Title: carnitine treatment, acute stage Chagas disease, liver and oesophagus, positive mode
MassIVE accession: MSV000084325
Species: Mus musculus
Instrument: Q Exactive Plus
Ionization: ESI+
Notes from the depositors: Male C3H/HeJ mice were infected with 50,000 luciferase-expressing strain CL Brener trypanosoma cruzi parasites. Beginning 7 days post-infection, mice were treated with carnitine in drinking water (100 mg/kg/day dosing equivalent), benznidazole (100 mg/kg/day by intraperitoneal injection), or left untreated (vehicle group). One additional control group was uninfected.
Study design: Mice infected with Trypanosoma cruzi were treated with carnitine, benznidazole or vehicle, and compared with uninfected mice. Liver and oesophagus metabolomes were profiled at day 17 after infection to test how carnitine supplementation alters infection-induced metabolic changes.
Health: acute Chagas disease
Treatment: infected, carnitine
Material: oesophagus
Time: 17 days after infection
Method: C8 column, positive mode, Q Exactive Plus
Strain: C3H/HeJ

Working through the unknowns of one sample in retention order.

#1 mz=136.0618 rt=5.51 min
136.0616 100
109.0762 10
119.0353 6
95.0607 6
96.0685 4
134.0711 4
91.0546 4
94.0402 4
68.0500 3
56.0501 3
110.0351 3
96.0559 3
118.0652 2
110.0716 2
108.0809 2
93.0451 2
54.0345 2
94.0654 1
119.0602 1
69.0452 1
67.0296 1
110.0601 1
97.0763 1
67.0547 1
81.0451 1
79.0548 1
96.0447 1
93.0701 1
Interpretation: Composition C5H6N5+; not identified further.

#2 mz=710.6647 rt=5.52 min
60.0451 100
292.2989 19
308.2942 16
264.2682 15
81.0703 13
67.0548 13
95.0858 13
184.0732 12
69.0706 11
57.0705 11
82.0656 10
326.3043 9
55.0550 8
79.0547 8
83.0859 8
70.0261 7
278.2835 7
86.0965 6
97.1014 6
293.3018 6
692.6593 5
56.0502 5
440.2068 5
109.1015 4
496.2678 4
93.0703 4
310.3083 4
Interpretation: Probably Cer 44:1;O4, C44H87NO5, as [M+H]+.
Peaks:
692.6593 C44H86NO4+
308.2942 C20H38NO+
278.2835 C19H36N+
264.2682 C18H34N+
184.0732 C9H12O4+•
109.1015 C8H13+
97.1014 C7H13+
95.0858 C7H11+
93.0703 C7H9+
86.0965 C5H12N+
83.0859 C6H11+
82.0656 C5H8N+
81.0703 C6H9+
79.0547 C6H7+
69.0706 C5H9+
67.0548 C5H7+
60.0451 C2H6NO+
57.0705 C4H9+
56.0502 C3H6N+
55.0550 C4H7+

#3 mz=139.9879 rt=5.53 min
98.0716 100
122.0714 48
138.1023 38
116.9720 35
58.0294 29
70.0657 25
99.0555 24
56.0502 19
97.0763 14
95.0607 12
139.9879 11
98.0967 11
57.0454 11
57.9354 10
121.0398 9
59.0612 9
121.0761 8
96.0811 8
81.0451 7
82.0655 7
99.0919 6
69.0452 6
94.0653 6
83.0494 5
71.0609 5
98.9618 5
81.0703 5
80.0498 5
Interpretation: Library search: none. Formula: undetermined.

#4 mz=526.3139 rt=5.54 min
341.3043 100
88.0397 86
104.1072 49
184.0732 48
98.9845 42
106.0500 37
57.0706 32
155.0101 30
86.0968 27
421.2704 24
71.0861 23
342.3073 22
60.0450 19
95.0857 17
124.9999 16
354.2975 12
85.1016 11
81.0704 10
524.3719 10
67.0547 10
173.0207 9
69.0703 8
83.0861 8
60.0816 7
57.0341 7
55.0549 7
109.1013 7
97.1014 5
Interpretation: Tentatively the lipid LPS 18:0 (C24H48NO9P, [M+H]+).
Peaks:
421.2704 C21H42O6P+
341.3043 C21H41O3+
184.0732 C5H15NO4P+
173.0207 C3H10O6P+
155.0101 C3H8O5P+
124.9999 C2H6O4P+
109.1013 C8H13+
106.0500 C3H8NO3+
104.1072 C5H14NO+
98.9845 H4O4P+
97.1014 C7H13+
95.0857 C7H11+
88.0397 C3H6NO2+
86.0968 C5H12N+
85.1016 C6H13+
83.0861 C6H11+
81.0704 C6H9+
71.0861 C5H11+
69.0703 C5H9+
67.0547 C5H7+
60.0816 C3H10N+
60.0450 C2H6NO+
57.0706 C4H9+
57.0341 C3H5O+
55.0549 C4H7+

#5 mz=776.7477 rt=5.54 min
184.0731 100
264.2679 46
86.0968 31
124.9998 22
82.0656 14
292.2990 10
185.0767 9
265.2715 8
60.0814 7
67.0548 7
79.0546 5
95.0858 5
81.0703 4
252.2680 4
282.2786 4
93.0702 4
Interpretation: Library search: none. Formula: undetermined. By mass alone: 86.0968 C5H12N+, 82.0656 C5H8N+, 67.0548 C5H7+, 60.0814 C3H10N+.

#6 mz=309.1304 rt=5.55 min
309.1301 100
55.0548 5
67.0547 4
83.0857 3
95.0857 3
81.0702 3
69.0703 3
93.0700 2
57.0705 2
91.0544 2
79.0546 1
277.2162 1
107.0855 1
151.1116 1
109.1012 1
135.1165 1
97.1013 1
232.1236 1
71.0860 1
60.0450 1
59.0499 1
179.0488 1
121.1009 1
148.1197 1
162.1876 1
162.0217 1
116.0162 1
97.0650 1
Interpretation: Ion formula probably C14H22NaO6+. Another ion of the same compound would help confirm this.
Peaks:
309.1301 C14H22NaO6+ (precursor)
151.1116 C10H15O+
135.1165 C10H15+
121.1009 C9H13+
109.1012 C8H13+
107.0855 C8H11+
97.1013 C7H13+
97.0650 C6H9O+
95.0857 C7H11+
93.0700 C7H9+
91.0544 C7H7+
83.0857 C6H11+
81.0702 C6H9+
79.0546 C6H7+
71.0860 C5H11+
69.0703 C5H9+
67.0547 C5H7+
59.0499 C3H7O+
57.0705 C4H9+
55.0548 C4H7+

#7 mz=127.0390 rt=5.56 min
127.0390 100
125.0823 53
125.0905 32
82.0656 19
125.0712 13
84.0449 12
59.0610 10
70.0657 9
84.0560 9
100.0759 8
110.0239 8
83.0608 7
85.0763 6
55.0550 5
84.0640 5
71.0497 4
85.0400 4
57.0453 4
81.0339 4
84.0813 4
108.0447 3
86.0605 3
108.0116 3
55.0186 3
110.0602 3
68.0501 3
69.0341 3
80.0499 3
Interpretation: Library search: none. Formula: undetermined. By mass alone: 85.0400 C3H5N2O+, 81.0339 C5H5O+, 71.0497 C4H7O+, 69.0341 C4H5O+, 57.0453 C2H5N2+, 55.0550 C4H7+, 55.0186 C3H3O+.

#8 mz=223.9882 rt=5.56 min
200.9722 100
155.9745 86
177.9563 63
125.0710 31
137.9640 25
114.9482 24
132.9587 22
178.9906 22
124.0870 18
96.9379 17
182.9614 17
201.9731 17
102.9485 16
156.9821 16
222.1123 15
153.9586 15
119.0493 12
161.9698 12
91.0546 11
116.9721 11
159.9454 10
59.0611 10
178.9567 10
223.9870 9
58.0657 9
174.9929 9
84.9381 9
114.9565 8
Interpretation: Reads as inorganic or metal-containing ion.

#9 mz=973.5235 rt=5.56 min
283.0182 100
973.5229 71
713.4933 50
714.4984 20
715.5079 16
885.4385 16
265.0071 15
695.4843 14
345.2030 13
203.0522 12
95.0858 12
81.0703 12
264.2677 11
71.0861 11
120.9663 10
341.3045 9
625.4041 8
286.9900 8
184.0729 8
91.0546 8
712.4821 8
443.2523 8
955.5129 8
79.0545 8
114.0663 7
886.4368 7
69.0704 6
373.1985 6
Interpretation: Tentatively CCCCCCCCCCCCCCCCCC(=O)OCC(COP(=O)(O)OC1C(O)C(O)C(O)C(O)C1O)OC(=O)CCCC=CCC1C2CC(OO2)C1C=CC(CCCCC)OO or a related isomer (C47H83O17P, [M+Na]+).
Chance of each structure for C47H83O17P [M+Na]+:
0.42 CCCCCCCCCCCCCCCCCC(=O)OCC(COP(=O)(O)OC1C(O)C(O)C(O)C(O)C1O)OC(=O)CCCC=CCC1C2CC(OO2)C1C=CC(CCCCC)OO
0.06 CCC=CCC(O)C=CC1OC(O)CC(O)C1CC=CCCCC(=O)OC(COC(=O)CCCCCCCCCCCCCCCCC)COP(=O)(O)OC1C(O)C(O)C(O)C(O)C1O
0.52 other
Peaks:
973.5229 C47H83NaO17P+ (precursor)
955.5129 C47H81NaO16P+
885.4385 C42H71NaO16P+
625.4041 C29H63NaO10P+
341.3045 C21H41O3+
283.0182 C6H13NaO9P+
203.0522 C6H12NaO6+
95.0858 C7H11+
91.0546 C7H7+
81.0703 C6H9+
79.0545 C6H7+
71.0861 C5H11+
69.0704 C5H9+

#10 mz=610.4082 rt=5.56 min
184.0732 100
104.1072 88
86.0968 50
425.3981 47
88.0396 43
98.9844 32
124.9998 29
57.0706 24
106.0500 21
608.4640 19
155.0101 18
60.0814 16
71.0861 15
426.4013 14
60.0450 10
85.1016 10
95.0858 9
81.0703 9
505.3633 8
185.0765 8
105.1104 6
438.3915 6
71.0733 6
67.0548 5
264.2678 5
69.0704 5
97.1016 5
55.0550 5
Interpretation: Tentatively the lipid LPS 24:0 (C30H60NO9P, [M+H]+).
Peaks:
425.3981 C27H53O3+
264.2678 C18H34N+
184.0732 C5H15NO4P+
155.0101 C3H8O5P+
124.9998 C2H6O4P+
106.0500 C3H8NO3+
104.1072 C5H14NO+
98.9844 H4O4P+
97.1016 C7H13+
95.0858 C7H11+
88.0396 C3H6NO2+
86.0968 C5H12N+
85.1016 C6H13+
81.0703 C6H9+
71.0861 C5H11+
69.0704 C5H9+
67.0548 C5H7+
60.0814 C3H10N+
60.0450 C2H6NO+
57.0706 C4H9+
55.0550 C4H7+

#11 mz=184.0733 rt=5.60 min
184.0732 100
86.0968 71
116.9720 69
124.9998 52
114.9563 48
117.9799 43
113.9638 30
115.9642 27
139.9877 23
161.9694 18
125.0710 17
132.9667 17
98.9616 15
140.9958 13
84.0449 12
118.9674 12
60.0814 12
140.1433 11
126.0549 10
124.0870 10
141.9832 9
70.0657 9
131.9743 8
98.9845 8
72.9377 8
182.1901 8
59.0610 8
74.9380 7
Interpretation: Composition C5H15NO4P+; not identified further. May be an in-source fragment. Much of the strong signal is not assigned to this ion.

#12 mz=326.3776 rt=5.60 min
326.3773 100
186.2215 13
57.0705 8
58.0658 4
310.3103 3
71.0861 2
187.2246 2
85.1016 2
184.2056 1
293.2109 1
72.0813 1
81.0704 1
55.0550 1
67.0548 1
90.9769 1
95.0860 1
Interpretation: [M]+ of C22H48N; probably Didecyl-dimethylammonium, CCCCCCCCCC[N+](C)(C)CCCCCCCCCC or a near isomer. Likely class: Organonitrogen compounds.
Chance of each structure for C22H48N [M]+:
0.89 Didecyl-dimethylammonium, CCCCCCCCCC[N+](C)(C)CCCCCCCCCC
0.11 other
Peaks:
326.3773 C22H48N+ (precursor)
186.2215 C12H28N+
184.2056 C12H26N+
85.1016 C6H13+
72.0813 C4H10N+
71.0861 C5H11+
58.0658 C3H8N+
57.0705 C4H9+
55.0550 C4H7+

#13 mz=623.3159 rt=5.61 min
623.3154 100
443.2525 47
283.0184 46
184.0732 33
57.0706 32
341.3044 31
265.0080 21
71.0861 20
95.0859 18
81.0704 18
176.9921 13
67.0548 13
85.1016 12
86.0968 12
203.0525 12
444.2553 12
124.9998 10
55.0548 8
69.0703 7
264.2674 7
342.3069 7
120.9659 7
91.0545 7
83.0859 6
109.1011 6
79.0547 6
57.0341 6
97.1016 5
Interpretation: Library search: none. Formula: undetermined. Precursor loses C6H12O6 to 443.2525. By mass alone: 109.1011 C8H13+, 97.1016 C7H13+, 95.0859 C7H11+, 91.0545 C7H7+, 86.0968 C5H12N+, 85.1016 C6H13+, 83.0859 C6H11+, 81.0704 C6H9+, 79.0547 C6H7+, 71.0861 C5H11+, 69.0703 C5H9+, 67.0548 C5H7+, 57.0706 C4H9+, 57.0341 C3H5O+, 55.0548 C4H7+.

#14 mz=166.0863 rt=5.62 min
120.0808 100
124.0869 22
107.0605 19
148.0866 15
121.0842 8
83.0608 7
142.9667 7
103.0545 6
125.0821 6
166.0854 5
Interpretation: [M+H]+ of C9H11NO2, probably Phenylalanine, NC(Cc1ccccc1)C(=O)O. Likely class: Carboxylic acids and derivatives.
Chance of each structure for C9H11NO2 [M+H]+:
0.88 Phenylalanine, NC(Cc1ccccc1)C(=O)O
0.12 other
Peaks:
166.0854 C9H12NO2+ (precursor)
120.0808 C8H10N+ phenylalanine immonium
103.0545 C8H7+

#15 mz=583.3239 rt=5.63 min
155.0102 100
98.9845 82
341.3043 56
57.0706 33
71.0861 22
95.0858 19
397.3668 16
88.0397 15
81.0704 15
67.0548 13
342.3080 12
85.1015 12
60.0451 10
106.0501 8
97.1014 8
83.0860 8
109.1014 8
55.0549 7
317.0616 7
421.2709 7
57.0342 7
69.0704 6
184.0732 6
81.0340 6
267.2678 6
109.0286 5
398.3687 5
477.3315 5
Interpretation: Probably LPI 18:0, C27H53O12P, as [M+H-H2O]+.
Peaks:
421.2709 C21H42O6P+
397.3668 C25H49O3+
341.3043 C21H41O3+
267.2678 C18H35O+
155.0102 C3H8O5P+
109.1014 C8H13+
109.0286 C6H5O2+
98.9845 H4O4P+
97.1014 C7H13+
95.0858 C7H11+
85.1015 C6H13+
83.0860 C6H11+
81.0704 C6H9+
81.0340 C5H5O+
71.0861 C5H11+
69.0704 C5H9+
67.0548 C5H7+
57.0706 C4H9+
57.0342 C3H5O+
55.0549 C4H7+

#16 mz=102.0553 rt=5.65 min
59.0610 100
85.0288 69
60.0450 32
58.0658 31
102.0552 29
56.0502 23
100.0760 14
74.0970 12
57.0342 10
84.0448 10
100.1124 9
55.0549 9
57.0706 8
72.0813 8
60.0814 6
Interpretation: Likely formula C4H7NO2 ([M+H]+, ion C4H8NO2+).
Chance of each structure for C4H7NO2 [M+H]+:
0.19 Acetoacetamide, CC(=O)CC(N)=O
0.81 other
Peaks:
102.0552 C4H8NO2+ (precursor)
85.0288 C4H5O2+
84.0448 C4H6NO+
60.0450 C2H6NO+
58.0658 C3H8N+
57.0342 C3H5O+
56.0502 C3H6N+

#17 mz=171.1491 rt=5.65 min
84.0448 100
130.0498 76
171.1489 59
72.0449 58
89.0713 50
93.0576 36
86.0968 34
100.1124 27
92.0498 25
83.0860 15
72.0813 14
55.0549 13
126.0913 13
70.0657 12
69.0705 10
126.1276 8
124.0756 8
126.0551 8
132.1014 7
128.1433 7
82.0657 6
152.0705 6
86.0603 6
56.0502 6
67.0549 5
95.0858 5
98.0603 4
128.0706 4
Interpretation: Ion formula probably C9H19N2O+.
Peaks:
171.1489 C9H19N2O+ (precursor)
128.1433 C8H18N+
126.1276 C8H16N+
126.0913 C7H12NO+
100.1124 C6H14N+
98.0603 C5H8NO+
95.0858 C7H11+
93.0576 C6H7N+•
92.0498 C6H6N+
89.0713 C3H9N2O+
86.0968 C5H12N+
86.0603 C4H8NO+
84.0448 C4H6NO+
83.0860 C6H11+
82.0657 C5H8N+
72.0813 C4H10N+
72.0449 C3H6NO+
70.0657 C4H8N+
69.0705 C5H9+
67.0549 C5H7+
56.0502 C3H6N+
55.0549 C4H7+

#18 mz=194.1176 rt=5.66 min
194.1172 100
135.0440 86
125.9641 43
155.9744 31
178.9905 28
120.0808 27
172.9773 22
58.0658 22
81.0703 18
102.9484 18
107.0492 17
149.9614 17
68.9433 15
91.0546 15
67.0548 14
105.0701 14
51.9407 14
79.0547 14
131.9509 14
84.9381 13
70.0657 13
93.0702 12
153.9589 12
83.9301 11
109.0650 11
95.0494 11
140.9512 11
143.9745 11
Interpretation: Ion formula probably C11H16NO2+.
Peaks:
194.1172 C11H16NO2+ (precursor)
135.0440 C8H7O2+
120.0808 C8H10N+
109.0650 C7H9O+
107.0492 C7H7O+
105.0701 C8H9+
95.0494 C6H7O+
93.0702 C7H9+
91.0546 C7H7+
81.0703 C6H9+
79.0547 C6H7+
70.0657 C4H8N+
67.0548 C5H7+
58.0658 C3H8N+

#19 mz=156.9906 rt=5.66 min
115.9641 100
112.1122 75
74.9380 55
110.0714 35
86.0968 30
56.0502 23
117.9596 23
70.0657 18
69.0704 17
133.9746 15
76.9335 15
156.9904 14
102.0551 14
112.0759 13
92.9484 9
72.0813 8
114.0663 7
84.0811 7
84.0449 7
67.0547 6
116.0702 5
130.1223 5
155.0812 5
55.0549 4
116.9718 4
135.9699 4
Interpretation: Reads as inorganic or metal-containing ion. This scan alone may not settle the call.
